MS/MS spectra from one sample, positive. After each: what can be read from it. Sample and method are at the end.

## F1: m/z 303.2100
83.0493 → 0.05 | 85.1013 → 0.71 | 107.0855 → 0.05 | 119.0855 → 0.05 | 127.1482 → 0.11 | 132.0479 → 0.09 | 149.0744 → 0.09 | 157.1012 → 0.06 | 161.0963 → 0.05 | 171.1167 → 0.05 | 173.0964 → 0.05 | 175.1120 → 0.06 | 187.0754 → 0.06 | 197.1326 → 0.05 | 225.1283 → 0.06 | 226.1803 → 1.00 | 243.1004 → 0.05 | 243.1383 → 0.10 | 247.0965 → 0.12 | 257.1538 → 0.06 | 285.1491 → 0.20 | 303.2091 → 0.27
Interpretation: Small ions: 171.1167 C13H15+, 157.1012 C12H13+, 127.1482 C9H19+, 119.0855 C9H11+, 107.0855 C8H11+, 85.1013 C6H13+. Eluted at 462 s.

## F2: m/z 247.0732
85.0285 → 0.87 [C4H5O2+] | 91.0543 → 0.29 [C7H7+] | 95.0856 → 0.11 [C7H11+] | 105.0699 → 1.00 [C8H9+] | 107.0492 → 0.11 [C7H7O+] | 109.0649 → 0.13 [C7H9O+] | 123.0804 → 0.61 [C8H11O+] | 124.0870 → 0.38 | 127.0309 → 0.10 [C7H8Cl+] | 133.0648 → 0.70 [C9H9O+] | 137.0597 → 0.19 [C8H9O2+] | 151.0754 → 0.94 [C9H11O2+] | 161.0597 → 0.19 [C10H9O2+] | 165.0910 → 0.29 [C10H13O2+] | 169.0415 → 0.22 [C9H10ClO+] | 179.0703 → 0.54 [C10H11O3+] | 187.0518 → 0.44 [C9H12ClO2+] | 193.0859 → 0.11 [C11H13O3+] | 197.0364 → 0.16 [C10H10ClO2+] | 197.0807 → 0.12 [C10H13O4+] | 233.0577 → 0.25 [C10H14ClO4+] | 247.0720 → 0.15 [C11H16ClO4+ (precursor)]
Interpretation: C11H16ClO4+; most likely C11H15ClO4 as [M+H]+. No structure assigned. Eluted at 482 s.

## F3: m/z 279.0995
85.0285 → 0.63 [C4H5O2+] | 91.0542 → 0.18 [C7H7+] | 105.0699 → 0.77 [C8H9+] | 107.0491 → 0.10 [C7H7O+] | 109.0648 → 0.09 [C7H9O+] | 123.0804 → 0.56 [C8H11O+] | 129.0910 → 0.10 [C7H13O2+] | 130.0944 → 0.12 | 133.0648 → 0.56 [C9H9O+] | 137.0597 → 0.18 [C8H9O2+] | 151.0754 → 1.00 [C9H11O2+] | 161.0597 → 0.20 [C10H9O2+] | 165.0910 → 0.38 [C10H13O2+] | 169.0414 → 0.17 [C10H10K+] | 179.0702 → 0.70 [C10H11O3+] | 187.0520 → 0.66 [C10H12KO+] | 193.0859 → 0.18 [C11H13O3+] | 197.0363 → 0.22 [C11H10KO+] | 197.0807 → 0.17 [C10H13O4+] | 211.0964 → 0.14 [C11H15O4+] | 233.0576 → 0.54 [C11H14KO3+] | 247.0735 → 0.83 [C12H16KO3+]
Interpretation: Tentative composition C13H20KO4+. This ion alone may not settle the call. Eluted at 482 s.

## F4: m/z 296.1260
85.0285 → 0.17 [C4H5O2+] | 91.0542 → 0.04 | 105.0699 → 0.18 [C8H9+] | 107.0491 → 0.02 | 123.0804 → 0.14 [C8H11O+] | 133.0648 → 0.15 [C9H9O+] | 137.0597 → 0.05 [C8H9O2+] | 151.0754 → 0.35 [C9H11O2+] | 161.0597 → 0.07 [C10H9O2+] | 165.0910 → 0.15 [C10H13O2+] | 169.0415 → 0.05 [C9H10ClO+] | 179.0703 → 0.30 | 187.0520 → 0.29 [C9H12ClO2+] | 193.0859 → 0.08 | 197.0364 → 0.09 [C10H10ClO2+] | 197.0808 → 0.08 | 211.0965 → 0.10 | 215.0470 → 0.03 | 222.1490 → 0.03 | 233.0576 → 0.30 [C10H14ClO4+] | 247.0733 → 1.00 [C11H16ClO4+] | 279.0995 → 0.09 [C12H20ClO5+]
Interpretation: Tentative composition C12H23ClNO5+. Eluted at 483 s.

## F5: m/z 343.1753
131.0856 → 0.17 [C10H11+] | 145.1012 → 0.06 [C11H13+] | 155.0854 → 0.03 | 157.1012 → 0.05 [C12H13+] | 159.0806 → 0.11 [C11H11O+] | 163.0756 → 0.03 | 173.0962 → 0.44 [C12H13O+] | 175.1120 → 0.04 | 177.0910 → 0.63 [C11H13O2+] | 185.0962 → 0.04 [C13H13O+] | 187.0754 → 0.05 [C12H11O2+] | 191.1066 → 0.07 [C12H15O2+] | 201.0910 → 0.24 | 203.1064 → 0.03 | 205.0860 → 0.42 | 205.1222 → 0.03 | 219.1017 → 0.24 | 229.0860 → 0.16 [C14H13O3+] | 233.1169 → 0.06 [C14H17O3+] | 247.0966 → 1.00 [C14H15O4+] | 261.1122 → 0.03 | 279.1227 → 0.38 [C15H19O5+]
Interpretation: C17H27O7+; most likely C17H26O7 as [M+H]+. No structure assigned. Eluted at 488 s.

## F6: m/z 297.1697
109.0649 → 0.26 [C7H9O+] | 115.0391 → 0.19 [C5H7O3+] | 145.1012 → 0.25 [C11H13+] | 149.0964 → 0.18 [C10H13O+] | 151.0755 → 0.22 [C9H11O2+] | 159.1171 → 0.22 [C12H15+] | 163.1119 → 0.18 [C11H15O+] | 177.0911 → 0.27 [C11H13O2+] | 187.1117 → 0.42 [C13H15O+] | 193.1224 → 1.00 [C12H17O2+] | 205.0861 → 0.38 | 205.1223 → 0.31 [C13H17O2+] | 219.1378 → 0.34 [C14H19O2+] | 223.1319 → 0.26 | 233.1171 → 0.33 [C14H17O3+] | 237.1123 → 0.18 [C13H17O4+] | 237.1473 → 0.20 | 247.1331 → 0.21 [C15H19O3+] | 261.1488 → 0.38 [C16H21O3+] | 265.1075 → 0.22 | 265.1438 → 0.29 [C15H21O4+] | 279.1598 → 0.19 [C16H23O4+]
Interpretation: C16H25O5+; most likely C16H24O5 as [M+H]+. No structure assigned. Eluted at 500 s.

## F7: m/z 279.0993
91.0542 → 0.08 [C7H7+] | 99.0441 → 0.07 [C5H7O2+] | 105.0699 → 0.25 [C8H9+] | 115.0541 → 0.07 [C9H7+] | 123.0804 → 0.09 [C8H11O+] | 131.0855 → 0.08 [C10H11+] | 133.0648 → 0.29 [C9H9O+] | 135.0207 → 0.11 [C5H8ClO2+] | 148.9904 → 0.06 | 151.0309 → 0.06 [C9H8Cl+] | 151.0754 → 0.18 [C9H11O2+] | 161.0598 → 0.10 [C10H9O2+] | 165.0912 → 0.05 [C10H13O2+] | 167.0703 → 0.11 [C9H11O3+] | 169.0415 → 0.27 [C9H10ClO+] | 175.0754 → 0.07 [C11H11O2+] | 187.0520 → 0.06 [C9H12ClO2+] | 193.0859 → 0.45 [C11H13O3+] | 211.0964 → 0.12 [C11H15O4+] | 219.1379 → 0.04 | 229.0627 → 1.00 [C11H14ClO3+] | 247.0741 → 0.11 [C11H16ClO4+]
Interpretation: Tentative composition C12H20ClO5+. Eluted at 504 s.

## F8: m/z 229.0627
86.0060 → 0.17 | 91.0542 → 0.15 [C7H7+] | 95.0492 → 0.19 [C6H7O+] | 99.0440 → 0.11 [C5H7O2+] | 105.0700 → 0.38 [C8H9+] | 109.0648 → 0.10 [C7H9O+] | 109.1013 → 0.11 [C8H13+] | 115.0542 → 0.13 [C9H7+] | 119.0856 → 0.11 [C9H11+] | 133.0648 → 0.36 [C9H9O+] | 133.1013 → 0.14 [C10H13+] | 135.0207 → 0.12 [C5H8ClO2+] | 137.0961 → 0.10 [C9H13O+] | 144.0445 → 0.51 | 151.0308 → 0.14 [C9H8Cl+] | 151.1120 → 0.16 | 165.0913 → 0.11 [C10H13O2+] | 169.0416 → 1.00 [C9H10ClO+] | 169.0861 → 0.14 [C9H13O3+] | 179.1067 → 0.17 | 212.0656 → 0.13 | 229.0633 → 0.65 [C11H14ClO3+ (precursor)]
Interpretation: Tentative composition C11H14ClO3+. Eluted at 504 s.

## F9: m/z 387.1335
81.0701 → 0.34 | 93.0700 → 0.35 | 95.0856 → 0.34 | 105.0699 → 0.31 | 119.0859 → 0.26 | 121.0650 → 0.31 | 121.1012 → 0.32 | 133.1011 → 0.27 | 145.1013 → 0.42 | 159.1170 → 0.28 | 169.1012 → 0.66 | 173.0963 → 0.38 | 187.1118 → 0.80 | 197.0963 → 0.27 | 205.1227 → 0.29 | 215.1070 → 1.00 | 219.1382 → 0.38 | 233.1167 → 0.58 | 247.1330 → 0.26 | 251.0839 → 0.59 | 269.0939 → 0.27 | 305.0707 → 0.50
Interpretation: Small ions: 169.1012 C13H13+, 159.1170 C12H15+, 145.1013 C11H13+, 133.1011 C10H13+, 121.1012 C9H13+, 121.0650 C8H9O+, 119.0859 C9H11+, 105.0699 C8H9+, 95.0856 C7H11+, 93.0700 C7H9+, 81.0701 C6H9+. Eluted at 505 s.

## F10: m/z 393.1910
105.0699 → 0.46 [C8H9+] | 107.0856 → 0.58 [C8H11+] | 109.0649 → 0.48 [C7H9O+] | 119.0855 → 0.58 [C9H11+] | 145.1013 → 0.54 [C11H13+] | 157.1014 → 0.53 [C12H13+] | 159.1171 → 0.47 [C12H15+] | 173.0963 → 0.53 [C12H13O+] | 213.1276 → 0.49 [C15H17O+] | 227.1073 → 0.48 [C15H15O2+] | 241.1231 → 0.53 [C16H17O2+] | 255.1381 → 0.54 [C17H19O2+] | 269.1537 → 0.48 [C18H21O2+] | 283.1332 → 0.60 [C18H19O3+] | 297.1491 → 0.52 [C19H21O3+] | 301.1440 → 0.49 [C18H21O4+] | 315.1593 → 0.88 [C19H23O4+] | 333.1705 → 0.50 [C19H25O5+] | 343.1545 → 0.57 [C20H23O5+] | 361.1659 → 0.87 | 375.1776 → 0.48 | 393.1911 → 1.00 [C21H29O7+ (precursor)]
Interpretation: C21H29O7+; most likely C21H28O7 as [M+H]+. No structure assigned. Eluted at 506 s.

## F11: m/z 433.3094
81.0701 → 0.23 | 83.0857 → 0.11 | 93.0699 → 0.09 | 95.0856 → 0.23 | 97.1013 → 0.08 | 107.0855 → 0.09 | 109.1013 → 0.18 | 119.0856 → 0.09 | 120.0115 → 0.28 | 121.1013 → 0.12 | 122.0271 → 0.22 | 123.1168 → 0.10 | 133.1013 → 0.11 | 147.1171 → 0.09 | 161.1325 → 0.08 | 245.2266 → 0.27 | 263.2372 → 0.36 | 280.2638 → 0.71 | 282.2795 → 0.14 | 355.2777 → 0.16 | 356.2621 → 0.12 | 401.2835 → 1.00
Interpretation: Ranked ion formulas (unconfirmed): C22H45N2O4S+, score 0.32. Losses from the precursor: CH4O to 401.2835. Small ions: 161.1325 C12H17+, 147.1171 C11H15+, 133.1013 C10H13+, 123.1168 C9H15+, 121.1013 C9H13+, 119.0856 C9H11+, 109.1013 C8H13+, 107.0855 C8H11+, 97.1013 C7H13+, 95.0856 C7H11+, 93.0699 C7H9+, 83.0857 C6H11+, 81.0701 C6H9+. Eluted at 513 s.

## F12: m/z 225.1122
81.0701 → 0.22 [C6H9+] | 91.0543 → 0.24 [C7H7+] | 95.0855 → 0.27 [C7H11+] | 105.0699 → 0.36 [C8H9+] | 107.0856 → 0.25 [C8H11+] | 109.0649 → 0.24 [C7H9O+] | 109.1012 → 0.39 [C8H13+] | 119.0856 → 0.53 [C9H11+] | 123.0804 → 0.30 [C8H11O+] | 133.1013 → 0.24 [C10H13+] | 137.0962 → 0.37 [C9H13O+] | 147.0805 → 0.84 [C10H11O+] | 147.1169 → 0.58 [C11H15+] | 151.0756 → 0.22 [C9H11O2+] | 151.1120 → 0.24 [C10H15O+] | 165.0911 → 1.00 [C10H13O2+] | 165.1277 → 0.59 | 175.1119 → 0.25 | 179.1431 → 0.22 | 193.0861 → 0.66 [C11H13O3+] | 193.1225 → 0.82 | 207.1379 → 0.30
Interpretation: Ion formula C12H17O4+; adduct and structure open. A better scan would help confirm this. Eluted at 520 s.

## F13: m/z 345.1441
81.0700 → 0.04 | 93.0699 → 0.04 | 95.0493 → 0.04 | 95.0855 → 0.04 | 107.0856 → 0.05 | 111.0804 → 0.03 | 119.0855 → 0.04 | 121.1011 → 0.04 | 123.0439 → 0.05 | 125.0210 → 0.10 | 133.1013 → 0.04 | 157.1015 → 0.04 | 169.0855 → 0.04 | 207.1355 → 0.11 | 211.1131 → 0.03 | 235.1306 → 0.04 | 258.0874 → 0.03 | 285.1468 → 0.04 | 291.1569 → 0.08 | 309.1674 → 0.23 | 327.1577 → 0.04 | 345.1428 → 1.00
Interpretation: Losses from the precursor: HCl to 309.1674. Small ions: 157.1015 C12H13+, 133.1013 C10H13+, 123.0439 C7H7O2+, 121.1011 C9H13+, 119.0855 C9H11+, 111.0804 C7H11O+, 107.0856 C8H11+, 95.0855 C7H11+, 95.0493 C6H7O+, 93.0699 C7H9+, 81.0700 C6H9+. Eluted at 525 s.

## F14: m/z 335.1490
81.0701 → 0.35 [C6H9+] | 83.0857 → 1.00 [C6H11+] | 95.0856 → 0.34 [C7H11+] | 97.1013 → 0.38 [C7H13+] | 103.0755 → 0.22 [C5H11O2+] | 109.1013 → 0.26 [C8H13+] | 121.1012 → 0.18 [C9H13+] | 157.1013 → 0.18 [C12H13+] | 159.0807 → 0.21 [C11H11O+] | 173.0963 → 0.26 [C12H13O+] | 201.0911 → 0.42 [C13H13O2+] | 215.1069 → 0.26 [C14H15O2+] | 229.0865 → 0.34 [C14H13O3+] | 229.1221 → 0.19 [C15H17O2+] | 243.1019 → 0.38 [C15H15O3+] | 243.1384 → 0.19 [C16H19O2+] | 257.1175 → 0.17 [C16H17O3+] | 257.1539 → 0.20 [C17H21O2+] | 271.0970 → 0.24 [C16H15O4+] | 303.1232 → 0.26 [C17H19O5+] | 303.1594 → 0.31 | 317.1750 → 0.22
Interpretation: Tentative composition C18H23O6+. Eluted at 535 s.

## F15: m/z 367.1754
145.1014 → 0.22 [C11H13+] | 155.0858 → 0.27 [C12H11+] | 157.1014 → 0.22 [C12H13+] | 159.0807 → 0.32 [C11H11O+] | 169.1010 → 0.23 [C13H13+] | 173.0962 → 0.55 [C12H13O+] | 183.0804 → 0.24 [C13H11O+] | 187.1119 → 0.23 [C13H15O+] | 197.0964 → 0.25 [C14H13O+] | 201.0911 → 1.00 [C13H13O2+] | 215.1072 → 0.53 [C14H15O2+] | 225.0914 → 0.31 | 229.0863 → 0.68 | 229.1217 → 0.26 [C15H17O2+] | 233.1170 → 0.41 [C14H17O3+] | 243.1018 → 0.73 | 247.1324 → 0.22 [C15H19O3+] | 257.1174 → 0.26 [C16H17O3+] | 261.1126 → 0.39 [C15H17O4+] | 271.0969 → 0.64 [C16H15O4+] | 275.1282 → 0.30 [C16H19O4+] | 303.1229 → 0.52 [C17H19O5+]
Interpretation: C19H27O7+; most likely C19H26O7 as [M+H]+. No structure assigned. Eluted at 538 s.

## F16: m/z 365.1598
129.0699 → 0.09 [C10H9+] | 143.0856 → 0.12 [C11H11+] | 157.0649 → 0.21 [C11H9O+] | 169.1011 → 0.09 [C13H13+] | 171.0805 → 0.56 [C12H11O+] | 181.0648 → 0.08 [C13H9O+] | 185.0963 → 0.07 [C13H13O+] | 195.0805 → 0.09 [C14H11O+] | 199.0754 → 1.00 [C13H11O2+] | 203.1067 → 0.08 [C13H15O2+] | 213.0911 → 0.19 [C14H13O2+] | 217.0862 → 0.08 [C13H13O3+] | 223.0757 → 0.08 | 227.0704 → 0.32 | 231.1017 → 0.40 [C14H15O3+] | 241.0860 → 0.19 | 245.1169 → 0.06 [C15H17O3+] | 259.0965 → 0.23 [C15H15O4+] | 269.0811 → 0.09 [C16H13O4+] | 273.1125 → 0.10 [C16H17O4+] | 291.1233 → 0.11 [C16H19O5+] | 333.1331 → 0.07 [C18H21O6+]
Interpretation: C19H25O7+; most likely C19H24O7 as [M+H]+. No structure assigned. Eluted at 545 s.

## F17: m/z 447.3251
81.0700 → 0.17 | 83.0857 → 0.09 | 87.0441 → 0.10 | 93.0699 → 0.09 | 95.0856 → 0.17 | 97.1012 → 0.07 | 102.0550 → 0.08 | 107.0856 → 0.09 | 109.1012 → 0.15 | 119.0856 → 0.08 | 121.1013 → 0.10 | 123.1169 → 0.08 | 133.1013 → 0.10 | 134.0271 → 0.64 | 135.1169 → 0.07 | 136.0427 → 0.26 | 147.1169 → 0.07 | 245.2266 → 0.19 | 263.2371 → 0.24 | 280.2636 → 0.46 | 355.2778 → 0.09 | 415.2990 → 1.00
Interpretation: Ranked ion formulas (unconfirmed): C23H47N2O4S+, score 0.36. Losses from the precursor: CH4O to 415.2990. Small ions: 147.1169 C11H15+, 135.1169 C10H15+, 133.1013 C10H13+, 123.1169 C9H15+, 121.1013 C9H13+, 119.0856 C9H11+, 109.1012 C8H13+, 107.0856 C8H11+, 102.0550 C4H8NO2+, 97.1012 C7H13+, 95.0856 C7H11+, 93.0699 C7H9+, 87.0441 C4H7O2+, 83.0857 C6H11+, 81.0700 C6H9+. Eluted at 546 s.

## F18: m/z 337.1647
93.0700 → 0.46 [C7H9+] | 107.0855 → 0.46 [C8H11+] | 119.0854 → 0.44 [C9H11+] | 121.1012 → 0.44 [C9H13+] | 133.1012 → 0.47 [C10H13+] | 143.0858 → 0.46 [C11H11+] | 157.1013 → 0.71 [C12H13+] | 159.1171 → 0.48 [C12H15+] | 171.1167 → 0.53 [C13H15+] | 185.0963 → 0.70 [C13H13O+] | 199.1120 → 0.75 [C14H15O+] | 203.1066 → 0.72 [C13H15O2+] | 213.0916 → 0.48 | 217.1226 → 0.82 [C14H17O2+] | 227.1071 → 0.92 [C15H15O2+] | 231.1016 → 0.66 [C14H15O3+] | 231.1375 → 0.47 [C15H19O2+] | 245.1170 → 1.00 [C15H17O3+] | 259.1335 → 0.64 [C16H19O3+] | 277.1440 → 0.47 [C16H21O4+] | 287.1647 → 0.49 | 305.1387 → 0.62 [C17H21O5+]
Interpretation: C18H25O6+; most likely C18H24O6 as [M+H]+. No structure assigned. Eluted at 552 s.

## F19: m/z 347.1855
81.0701 → 0.44 [C6H9+] | 95.0856 → 0.43 [C7H11+] | 107.0855 → 0.52 [C8H11+] | 119.0855 → 0.36 [C9H11+] | 133.1012 → 0.41 [C10H13+] | 145.1013 → 0.42 [C11H13+] | 157.1011 → 0.38 [C12H13+] | 159.1168 → 0.37 [C12H15+] | 171.1170 → 0.40 [C13H15+] | 183.1169 → 0.36 [C14H15+] | 199.1118 → 0.47 [C14H15O+] | 213.1275 → 0.36 [C15H17O+] | 227.1071 → 0.42 [C15H15O2+] | 241.1224 → 0.53 [C16H17O2+] | 269.1537 → 0.53 [C18H21O2+] | 283.1695 → 0.36 [C19H23O2+] | 287.1644 → 0.38 [C18H23O3+] | 301.1802 → 0.45 [C19H25O3+] | 315.1593 → 0.83 [C19H23O4+] | 315.2430 → 0.83 | 329.1748 → 0.54 [C20H25O4+] | 347.1854 → 1.00 [C20H27O5+ (precursor)]
Interpretation: Ion formula C20H27O5+; adduct and structure open. Eluted at 555 s.

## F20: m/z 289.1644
85.0650 → 0.06 [C5H9O+] | 87.0805 → 0.07 [C5H11O+] | 93.0700 → 0.06 [C7H9+] | 95.0856 → 0.06 [C7H11+] | 97.0649 → 0.09 [C6H9O+] | 105.0699 → 0.05 [C8H9+] | 109.1013 → 0.05 [C8H13+] | 119.0856 → 0.08 [C9H11+] | 121.1012 → 0.08 [C9H13+] | 129.0910 → 1.00 [C7H13O2+] | 133.1012 → 0.06 [C10H13+] | 155.1431 → 0.11 [C10H19O+] | 161.1325 → 0.07 [C12H17+] | 169.1013 → 0.05 [C13H13+] | 183.1166 → 0.06 | 187.1117 → 0.05 [C13H15O+] | 207.1380 → 0.12 [C13H19O2+] | 211.1125 → 0.06 | 215.1065 → 0.06 | 221.1533 → 0.06 | 229.1224 → 0.10 | 271.1701 → 0.10
Interpretation: Tentative composition C14H25O6+. Eluted at 559 s.

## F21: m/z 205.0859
91.0542 → 0.15 [C7H7+] | 105.0698 → 0.18 [C8H9+] | 107.0855 → 0.20 [C8H11+] | 117.0701 → 0.21 [C9H9+] | 119.0854 → 0.21 [C9H11+] | 121.1012 → 0.17 [C9H13+] | 123.0440 → 0.60 [C7H7O2+] | 127.0389 → 0.18 [C6H7O3+] | 131.0856 → 0.39 [C10H11+] | 135.0805 → 0.31 [C9H11O+] | 145.0649 → 0.18 [C10H9O+] | 145.1012 → 0.65 | 149.0234 → 0.51 [C8H5O3+] | 149.0599 → 0.39 [C9H9O2+] | 149.0966 → 0.18 [C10H13O+] | 159.1169 → 0.66 | 163.0752 → 0.17 [C10H11O2+] | 163.1119 → 0.30 | 177.0912 → 0.32 [C11H13O2+] | 177.1274 → 0.56 | 187.1117 → 0.41 | 205.0859 → 1.00 [C12H13O3+ (precursor)]
Interpretation: Ion formula C12H13O3+; adduct and structure open. Eluted at 560 s.

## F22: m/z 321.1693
107.0491 → 0.28 [C7H7O+] | 119.0856 → 0.23 [C9H11+] | 133.0648 → 0.42 [C9H9O+] | 133.1011 → 0.26 [C10H13+] | 161.0961 → 0.31 [C11H13O+] | 162.0995 → 0.56 | 175.1118 → 0.53 [C12H15O+] | 179.1068 → 0.36 [C11H15O2+] | 180.1101 → 0.71 | 189.0909 → 0.36 [C12H13O2+] | 190.0943 → 1.00 | 208.1050 → 0.42 | 212.1363 → 0.39 | 222.1207 → 0.67 | 228.1678 → 0.24 | 229.1225 → 0.32 [C15H17O2+] | 240.1311 → 0.52 | 261.1487 → 0.23 [C16H21O3+] | 289.1071 → 0.25 | 289.1432 → 0.27 [C17H21O4+] | 290.1682 → 0.95 | 321.1687 → 0.51 [C18H25O5+ (precursor)]
Interpretation: Ion formula C18H25O5+; adduct and structure open. A better scan would help confirm this. Eluted at 562 s.

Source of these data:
Source given for the study: environmental samples
Acquired on: Q Exactive
Study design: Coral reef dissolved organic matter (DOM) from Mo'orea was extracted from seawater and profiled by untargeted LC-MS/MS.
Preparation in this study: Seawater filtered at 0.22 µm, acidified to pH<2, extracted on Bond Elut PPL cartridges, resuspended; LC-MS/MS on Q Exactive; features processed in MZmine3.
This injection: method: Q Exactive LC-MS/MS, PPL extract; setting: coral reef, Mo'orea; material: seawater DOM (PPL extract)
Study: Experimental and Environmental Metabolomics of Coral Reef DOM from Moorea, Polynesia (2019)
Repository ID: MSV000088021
